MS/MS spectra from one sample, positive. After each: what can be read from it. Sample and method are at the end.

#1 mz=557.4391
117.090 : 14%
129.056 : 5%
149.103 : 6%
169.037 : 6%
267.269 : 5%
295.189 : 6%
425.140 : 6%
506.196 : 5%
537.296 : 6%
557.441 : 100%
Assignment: Ion formula probably C30H62NaO7+. Another ion of the same compound would help confirm this. Eluted at 8.4 min.

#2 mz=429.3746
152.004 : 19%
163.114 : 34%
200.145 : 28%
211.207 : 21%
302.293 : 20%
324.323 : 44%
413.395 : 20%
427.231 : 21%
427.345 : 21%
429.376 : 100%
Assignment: Ion formula probably C29H49O2+. A better scan would help confirm this. Some main peaks are unassigned, so the spectrum may be mixed. Eluted at 8.4 min.

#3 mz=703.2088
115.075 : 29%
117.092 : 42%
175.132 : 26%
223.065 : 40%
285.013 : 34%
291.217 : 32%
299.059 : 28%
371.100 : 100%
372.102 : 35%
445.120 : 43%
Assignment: Fragments with one fitting formula: 117.092 C6H13O2+. No formula scored well. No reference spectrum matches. Eluted at 8.5 min.

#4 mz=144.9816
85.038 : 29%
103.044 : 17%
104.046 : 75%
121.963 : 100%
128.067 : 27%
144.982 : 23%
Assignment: Ion formula probably C2H7ClO3P+. Some main peaks are unassigned, so the spectrum may be mixed. Eluted at 8.5 min.

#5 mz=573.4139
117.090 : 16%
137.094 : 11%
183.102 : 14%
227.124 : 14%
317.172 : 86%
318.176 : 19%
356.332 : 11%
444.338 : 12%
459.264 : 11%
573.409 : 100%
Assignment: Ion C33H58NaO6+, likely [M+Na]+ of C33H58O6; structure open. A better scan would help confirm this. (p = 0.83). Eluted at 8.5 min.
Peak assignments: 573.409 C33H58NaO6+ precursor; 317.172 C17H26NaO4+; 227.124 C10H20NaO4+; 183.102 C10H15O3+; 137.094 C7H14NaO+; 117.090 C6H13O2+

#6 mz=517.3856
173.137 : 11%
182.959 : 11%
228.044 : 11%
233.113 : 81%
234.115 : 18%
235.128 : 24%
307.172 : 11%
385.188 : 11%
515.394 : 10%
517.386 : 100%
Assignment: The ion is C30H54NaO5+. A better scan would help confirm this. Eluted at 8.6 min.

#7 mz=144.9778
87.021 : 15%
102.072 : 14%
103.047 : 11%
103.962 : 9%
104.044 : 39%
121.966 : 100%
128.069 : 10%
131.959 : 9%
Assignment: Likely inorganic or metal-containing ion. (p = 0.80). Eluted at 8.7 min.

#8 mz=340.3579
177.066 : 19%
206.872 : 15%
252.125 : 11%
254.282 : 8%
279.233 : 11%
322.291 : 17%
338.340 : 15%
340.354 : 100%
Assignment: Ion formula probably C22H46NO+. A better scan would help confirm this. Eluted at 8.8 min.

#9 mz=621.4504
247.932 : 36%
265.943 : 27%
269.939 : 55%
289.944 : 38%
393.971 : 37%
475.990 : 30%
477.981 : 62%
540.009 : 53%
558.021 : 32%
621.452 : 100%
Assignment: Ion formula probably C38H62NaO5+. Another ion of the same compound would help confirm this. Some main peaks are unassigned, so the spectrum may be mixed. Eluted at 9.0 min.

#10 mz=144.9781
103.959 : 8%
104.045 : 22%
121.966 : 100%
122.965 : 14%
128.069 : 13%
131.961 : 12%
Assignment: Likely inorganic or metal-containing ion. (p = 0.80). Eluted at 9.1 min.

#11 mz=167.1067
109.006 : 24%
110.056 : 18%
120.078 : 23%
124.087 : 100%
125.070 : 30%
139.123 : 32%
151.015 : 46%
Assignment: Ion formula probably C10H15O2+. Eluted at 9.1 min.

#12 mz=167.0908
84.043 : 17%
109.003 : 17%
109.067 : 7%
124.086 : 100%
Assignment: Ion formula probably C5H12N4NaO+. (p = 0.54). Eluted at 9.1 min.
Peak assignments: 124.086 C4H11N3Na+; 84.043 C4H6NO+

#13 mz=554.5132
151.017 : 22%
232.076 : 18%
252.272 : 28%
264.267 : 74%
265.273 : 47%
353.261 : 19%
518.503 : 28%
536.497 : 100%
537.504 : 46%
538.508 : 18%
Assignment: The ion is C34H68NO4+. A better scan would help confirm this. Some main peaks are unassigned, so the spectrum may be mixed. Eluted at 9.3 min.

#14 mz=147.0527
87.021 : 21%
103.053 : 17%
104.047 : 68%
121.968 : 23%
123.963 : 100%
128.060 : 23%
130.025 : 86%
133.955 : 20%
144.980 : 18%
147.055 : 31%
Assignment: Likely inorganic or metal-containing ion. A better scan would help confirm this. (p = 0.71). Eluted at 9.3 min.

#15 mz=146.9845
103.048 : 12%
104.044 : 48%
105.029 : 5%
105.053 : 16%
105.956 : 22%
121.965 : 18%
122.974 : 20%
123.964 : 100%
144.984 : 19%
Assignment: Likely inorganic or metal-containing ion. A better scan would help confirm this. (p = 0.55). Eluted at 9.3 min.

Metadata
Source: Homo sapiens
MS platform: maXis
Preparation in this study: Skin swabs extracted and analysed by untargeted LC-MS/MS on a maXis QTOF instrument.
Clinical group: psoriasis
Material: skin swab
Dataset: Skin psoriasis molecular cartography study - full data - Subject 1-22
Tags: Skin, Psoriasis
